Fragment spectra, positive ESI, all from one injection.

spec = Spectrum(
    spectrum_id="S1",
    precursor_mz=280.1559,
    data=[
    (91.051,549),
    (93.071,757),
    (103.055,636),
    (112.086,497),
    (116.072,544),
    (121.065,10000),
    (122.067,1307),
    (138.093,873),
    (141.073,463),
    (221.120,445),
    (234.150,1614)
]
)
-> Precursor loses CH2O2 to 234.150. By mass alone: 121.065 C8H9O+. No formula scored well. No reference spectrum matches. RT 234 s.

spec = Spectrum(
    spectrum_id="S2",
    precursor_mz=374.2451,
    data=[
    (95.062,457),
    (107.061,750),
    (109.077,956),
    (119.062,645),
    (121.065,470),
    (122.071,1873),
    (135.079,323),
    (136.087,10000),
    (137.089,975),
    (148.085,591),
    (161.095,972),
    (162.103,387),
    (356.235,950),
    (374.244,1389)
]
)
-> By mass alone: 136.087 C7H10N3+, 109.077 C6H9N2+, 107.061 C6H7N2+. Candidate ion formulas, none certain: C21H32N3O3+ (score 0.20, explains 65%). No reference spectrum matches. RT 250 s.

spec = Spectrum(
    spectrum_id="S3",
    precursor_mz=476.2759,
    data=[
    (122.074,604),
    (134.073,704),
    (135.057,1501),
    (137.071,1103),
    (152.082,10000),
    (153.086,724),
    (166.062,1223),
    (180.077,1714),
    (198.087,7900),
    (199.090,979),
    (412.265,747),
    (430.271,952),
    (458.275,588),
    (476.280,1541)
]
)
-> Ion formula probably C25H38N3O6+. Estimated probability 0.69. RT 278 s.
Peak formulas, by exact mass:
  134.073 C7H8N3+
  137.071 C7H9N2O+
  152.082 C7H10N3O+
  166.062 C7H8N3O2+
  180.077 C8H10N3O2+
  198.087 C8H12N3O3+
  430.271 C24H36N3O4+ (loss of CH2O2)
  476.280 C25H38N3O6+ (precursor)

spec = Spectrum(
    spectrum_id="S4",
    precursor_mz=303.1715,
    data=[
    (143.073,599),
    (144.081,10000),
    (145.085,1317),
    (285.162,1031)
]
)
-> Ion C17H23N2O3+, likely [M+H]+ of C17H22N2O3; structure open. Likely class: Indoles and derivatives. Estimated probability 0.85. RT 285 s.
Candidates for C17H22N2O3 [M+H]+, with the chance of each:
  19% O=C(O)CCCCCC(=O)NCCc1c[nH]c2ccccc12 (in silico)
  81% other
Peak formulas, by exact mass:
  144.081 C10H10N+ (loss of C7H13NO3)

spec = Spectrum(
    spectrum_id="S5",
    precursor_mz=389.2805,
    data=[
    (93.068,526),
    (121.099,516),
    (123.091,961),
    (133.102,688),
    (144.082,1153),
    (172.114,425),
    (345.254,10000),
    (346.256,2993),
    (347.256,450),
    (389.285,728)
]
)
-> Ion formula probably C23H37N2O3+. Estimated probability 0.56. RT 330 s.
Peak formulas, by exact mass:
  123.091 C7H11N2+
  133.102 C10H13+
  345.254 C21H33N2O2+ (loss of C2H4O)
  389.285 C23H37N2O3+ (precursor)

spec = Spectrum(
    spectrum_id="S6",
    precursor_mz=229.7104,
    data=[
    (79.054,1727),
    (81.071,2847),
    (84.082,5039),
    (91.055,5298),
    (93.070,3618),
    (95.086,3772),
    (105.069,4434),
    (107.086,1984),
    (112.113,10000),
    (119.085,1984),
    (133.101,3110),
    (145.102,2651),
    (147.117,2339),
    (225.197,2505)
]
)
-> No formula scored well. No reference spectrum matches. RT 350 s.

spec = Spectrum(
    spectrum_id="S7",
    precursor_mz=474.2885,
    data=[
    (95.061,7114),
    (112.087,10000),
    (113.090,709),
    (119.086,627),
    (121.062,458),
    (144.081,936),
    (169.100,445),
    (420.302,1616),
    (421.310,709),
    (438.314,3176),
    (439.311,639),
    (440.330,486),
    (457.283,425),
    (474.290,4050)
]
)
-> By mass alone: 119.086 C9H11+, 112.087 C5H10N3+, 95.061 C5H7N2+. Candidate ion formulas, none certain: C27H41ClN3O2+ (score 0.16, explains 61%). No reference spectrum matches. RT 366 s.

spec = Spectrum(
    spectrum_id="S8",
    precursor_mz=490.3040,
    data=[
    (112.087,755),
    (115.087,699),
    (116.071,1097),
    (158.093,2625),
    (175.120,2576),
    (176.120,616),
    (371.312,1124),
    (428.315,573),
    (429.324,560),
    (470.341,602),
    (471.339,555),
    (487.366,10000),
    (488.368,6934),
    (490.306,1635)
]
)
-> By mass alone: 158.093 C6H12N3O2+, 116.071 C5H10NO2+, 115.087 C5H11N2O+, 112.087 C5H10N3+. No formula scored well. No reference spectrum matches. RT 391 s.

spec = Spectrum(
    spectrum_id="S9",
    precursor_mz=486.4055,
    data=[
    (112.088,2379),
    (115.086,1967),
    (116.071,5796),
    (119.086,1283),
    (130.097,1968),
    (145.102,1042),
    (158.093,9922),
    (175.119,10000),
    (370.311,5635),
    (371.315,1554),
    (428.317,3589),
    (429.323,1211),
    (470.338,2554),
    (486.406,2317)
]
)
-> Ion formula probably C30H52N3O2+. A better scan would help confirm this. Estimated probability 0.62. RT 391 s.
Peak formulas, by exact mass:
  112.088 C5H10N3+
  115.086 C5H11N2O+
  116.071 C5H10NO2+
  119.086 C9H11+
  130.097 C5H12N3O+
  145.102 C11H13+
  158.093 C6H12N3O2+
  370.311 C25H40NO+ (loss of C5H12N2O)
  486.406 C30H52N3O2+ (precursor)

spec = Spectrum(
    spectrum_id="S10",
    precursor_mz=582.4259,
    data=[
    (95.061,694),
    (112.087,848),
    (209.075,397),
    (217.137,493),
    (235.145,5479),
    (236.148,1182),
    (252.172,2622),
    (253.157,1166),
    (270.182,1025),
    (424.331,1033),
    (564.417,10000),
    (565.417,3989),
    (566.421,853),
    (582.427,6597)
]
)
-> Precursor loses H2O to 564.417. By mass alone: 95.061 C5H7N2+. No formula scored well. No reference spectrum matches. RT 393 s.

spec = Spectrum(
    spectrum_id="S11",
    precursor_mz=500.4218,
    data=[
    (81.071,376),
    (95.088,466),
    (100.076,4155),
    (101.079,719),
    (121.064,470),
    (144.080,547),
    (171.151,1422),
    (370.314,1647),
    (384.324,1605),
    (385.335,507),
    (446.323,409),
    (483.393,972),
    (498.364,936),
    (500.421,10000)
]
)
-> By mass alone: 100.076 C5H10NO+. No formula scored well. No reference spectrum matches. RT 396 s.

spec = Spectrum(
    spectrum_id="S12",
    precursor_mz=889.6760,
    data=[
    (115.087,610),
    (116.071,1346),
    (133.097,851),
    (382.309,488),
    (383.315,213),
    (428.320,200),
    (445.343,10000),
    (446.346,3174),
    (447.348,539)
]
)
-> Possibly a dimer of the ion at 445.343. By mass alone: 133.097 C5H13N2O2+, 116.071 C5H10NO2+, 115.087 C5H11N2O+. No formula scored well. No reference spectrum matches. RT 401 s.

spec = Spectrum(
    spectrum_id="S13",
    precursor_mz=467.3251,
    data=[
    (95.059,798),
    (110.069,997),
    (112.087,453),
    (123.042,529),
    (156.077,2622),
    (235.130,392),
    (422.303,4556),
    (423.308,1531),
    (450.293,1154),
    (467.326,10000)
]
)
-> Ion formula C27H44N2NaO3+; adduct and structure open. This ion alone may not settle the call. RT 401 s.

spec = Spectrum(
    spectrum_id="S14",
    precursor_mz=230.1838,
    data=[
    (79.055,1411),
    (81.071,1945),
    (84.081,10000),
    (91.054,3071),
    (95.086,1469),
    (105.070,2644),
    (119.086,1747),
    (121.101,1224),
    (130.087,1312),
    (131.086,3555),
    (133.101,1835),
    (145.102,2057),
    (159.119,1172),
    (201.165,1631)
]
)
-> No formula scored well. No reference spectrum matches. RT 404 s.

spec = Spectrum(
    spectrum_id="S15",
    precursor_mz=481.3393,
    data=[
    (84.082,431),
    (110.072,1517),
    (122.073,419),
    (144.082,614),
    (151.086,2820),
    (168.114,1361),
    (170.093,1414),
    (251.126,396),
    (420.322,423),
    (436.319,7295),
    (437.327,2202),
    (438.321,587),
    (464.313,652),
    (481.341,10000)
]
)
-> Ion C28H46N2NaO3+, likely [M+Na]+ of C28H46N2O3; structure open. This ion alone may not settle the call. Estimated probability 0.83. RT 404 s.
Peak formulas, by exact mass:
  144.082 C10H10N+
  151.086 C8H11N2O+
  436.319 C27H43NNaO2+ (loss of CH3NO)
  437.327 C27H44NNaO2+•
  481.341 C28H46N2NaO3+ (precursor)

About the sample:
Acquired on: maXis
Sample: method: LC-MS/MS positive mode, maXis Q-ToF; run type: standard; material: synthetic N-acyl amide mixture from C22:5 fatty acid
Dataset: Synthetic mixtures of acyl amides
Tags: acyl amides, lipid
Repository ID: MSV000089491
